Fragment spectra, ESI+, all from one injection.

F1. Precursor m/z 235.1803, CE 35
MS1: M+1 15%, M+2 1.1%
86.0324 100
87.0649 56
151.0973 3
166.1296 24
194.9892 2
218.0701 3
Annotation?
Tentative composition C14H23N2O+. This scan alone may not settle the call. Much of the strong signal is not assigned to this ion. Retention 172 s.

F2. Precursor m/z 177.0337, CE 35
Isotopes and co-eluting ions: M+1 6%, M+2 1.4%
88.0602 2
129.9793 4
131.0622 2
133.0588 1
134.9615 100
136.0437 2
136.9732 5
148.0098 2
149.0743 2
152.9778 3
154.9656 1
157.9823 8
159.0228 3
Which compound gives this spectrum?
Likely inorganic or metal-containing ion. This scan alone may not settle the call. Retention 182 s.

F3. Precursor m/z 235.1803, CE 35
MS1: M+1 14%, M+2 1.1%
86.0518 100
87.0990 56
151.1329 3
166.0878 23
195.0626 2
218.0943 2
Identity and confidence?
Tentative composition C14H23N2O+. This scan alone may not settle the call. Much of the strong signal is not assigned to this ion. Retention 174 s.

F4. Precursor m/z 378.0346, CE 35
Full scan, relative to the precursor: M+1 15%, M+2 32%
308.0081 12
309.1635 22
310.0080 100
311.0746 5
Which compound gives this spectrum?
Likely inorganic or metal-containing ion. This scan alone may not settle the call. Retention 177 s.

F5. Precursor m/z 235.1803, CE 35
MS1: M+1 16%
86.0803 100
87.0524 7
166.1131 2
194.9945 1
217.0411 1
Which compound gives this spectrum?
Tentative composition C14H23N2O+. This scan alone may not settle the call. Much of the strong signal is not assigned to this ion. Retention 178 s.

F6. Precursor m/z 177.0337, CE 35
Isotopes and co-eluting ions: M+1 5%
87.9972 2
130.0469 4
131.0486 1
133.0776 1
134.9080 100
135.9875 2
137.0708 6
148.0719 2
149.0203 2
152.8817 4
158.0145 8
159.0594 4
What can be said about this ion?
Likely inorganic or metal-containing ion. This scan alone may not settle the call. Retention 188 s.

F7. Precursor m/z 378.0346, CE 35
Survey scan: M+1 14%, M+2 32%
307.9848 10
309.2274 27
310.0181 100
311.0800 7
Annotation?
Likely inorganic or metal-containing ion. This scan alone may not settle the call. Retention 171 s.

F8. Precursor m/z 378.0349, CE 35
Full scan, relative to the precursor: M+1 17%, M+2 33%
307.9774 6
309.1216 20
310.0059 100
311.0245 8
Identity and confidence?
Likely inorganic or metal-containing ion. This scan alone may not settle the call. Retention 185 s.

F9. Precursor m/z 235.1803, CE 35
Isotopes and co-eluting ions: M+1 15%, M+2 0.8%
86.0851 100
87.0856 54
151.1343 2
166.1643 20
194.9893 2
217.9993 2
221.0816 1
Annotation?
Tentative composition C14H23N2O+. This scan alone may not settle the call. Retention 180 s.

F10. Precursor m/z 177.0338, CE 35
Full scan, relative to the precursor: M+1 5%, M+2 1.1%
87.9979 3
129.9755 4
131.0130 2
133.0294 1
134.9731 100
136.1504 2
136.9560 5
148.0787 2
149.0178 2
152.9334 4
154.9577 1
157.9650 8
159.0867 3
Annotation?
Likely inorganic or metal-containing ion. This scan alone may not settle the call. Retention 174 s.

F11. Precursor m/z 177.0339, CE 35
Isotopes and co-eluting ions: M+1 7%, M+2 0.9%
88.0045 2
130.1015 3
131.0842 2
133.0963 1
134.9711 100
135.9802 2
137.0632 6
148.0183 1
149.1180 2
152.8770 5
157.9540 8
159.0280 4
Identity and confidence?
Likely inorganic or metal-containing ion. This scan alone may not settle the call. Retention 184 s.

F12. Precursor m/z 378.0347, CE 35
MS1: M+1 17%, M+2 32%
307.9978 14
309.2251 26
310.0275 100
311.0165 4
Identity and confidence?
Likely inorganic or metal-containing ion. This scan alone may not settle the call. Retention 181 s.

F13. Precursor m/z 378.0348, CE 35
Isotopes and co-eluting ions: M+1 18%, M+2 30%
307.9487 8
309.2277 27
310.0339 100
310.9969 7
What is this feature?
Likely inorganic or metal-containing ion. This scan alone may not settle the call. Retention 175 s.

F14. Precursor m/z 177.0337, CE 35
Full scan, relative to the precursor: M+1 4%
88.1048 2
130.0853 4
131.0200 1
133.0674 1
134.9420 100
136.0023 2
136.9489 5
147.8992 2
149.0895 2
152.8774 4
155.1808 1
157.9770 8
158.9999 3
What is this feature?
Likely inorganic or metal-containing ion. This scan alone may not settle the call. Retention 172 s.

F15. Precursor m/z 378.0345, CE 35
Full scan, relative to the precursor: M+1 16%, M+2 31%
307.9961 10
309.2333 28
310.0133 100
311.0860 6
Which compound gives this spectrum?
Likely inorganic or metal-containing ion. This scan alone may not settle the call. Retention 187 s.

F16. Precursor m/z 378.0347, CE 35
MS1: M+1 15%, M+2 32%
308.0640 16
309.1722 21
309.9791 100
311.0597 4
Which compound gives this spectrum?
Likely inorganic or metal-containing ion. This scan alone may not settle the call. Retention 173 s.

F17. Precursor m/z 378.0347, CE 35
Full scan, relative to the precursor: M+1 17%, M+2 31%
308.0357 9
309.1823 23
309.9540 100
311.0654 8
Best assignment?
Likely inorganic or metal-containing ion. This scan alone may not settle the call. Retention 189 s.

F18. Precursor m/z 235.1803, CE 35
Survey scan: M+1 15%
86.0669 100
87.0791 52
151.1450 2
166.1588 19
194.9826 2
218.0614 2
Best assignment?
Tentative composition C14H23N2O+. This scan alone may not settle the call. Much of the strong signal is not assigned to this ion. Retention 176 s.

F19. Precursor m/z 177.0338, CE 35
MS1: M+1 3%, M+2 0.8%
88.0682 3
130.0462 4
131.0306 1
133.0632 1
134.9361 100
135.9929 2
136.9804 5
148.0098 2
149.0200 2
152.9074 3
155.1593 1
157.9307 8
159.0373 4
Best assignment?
Likely inorganic or metal-containing ion. This scan alone may not settle the call. Retention 176 s.

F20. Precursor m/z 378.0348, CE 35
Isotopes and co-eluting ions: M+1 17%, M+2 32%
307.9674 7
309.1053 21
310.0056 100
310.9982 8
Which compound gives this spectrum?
Likely inorganic or metal-containing ion. This scan alone may not settle the call. Retention 179 s.

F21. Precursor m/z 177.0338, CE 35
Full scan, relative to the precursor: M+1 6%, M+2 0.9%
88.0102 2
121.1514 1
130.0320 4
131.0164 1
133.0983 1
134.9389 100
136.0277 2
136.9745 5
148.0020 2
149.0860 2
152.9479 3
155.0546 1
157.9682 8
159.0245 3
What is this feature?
Likely inorganic or metal-containing ion. Retention 180 s.

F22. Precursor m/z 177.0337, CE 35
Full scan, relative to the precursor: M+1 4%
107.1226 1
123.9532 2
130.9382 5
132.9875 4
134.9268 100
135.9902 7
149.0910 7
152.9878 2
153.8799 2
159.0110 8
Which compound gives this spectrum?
Likely inorganic or metal-containing ion. Retention 178 s.

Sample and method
Listed for the study as a whole: Jatropha curcas, blank sample
Mass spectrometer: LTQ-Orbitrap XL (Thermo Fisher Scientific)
Sample metadata: organism: Jatropha curcas; tissue: fruit; dev stage: stage 3; isolate: KDRI2022_SE15_JC0003
Data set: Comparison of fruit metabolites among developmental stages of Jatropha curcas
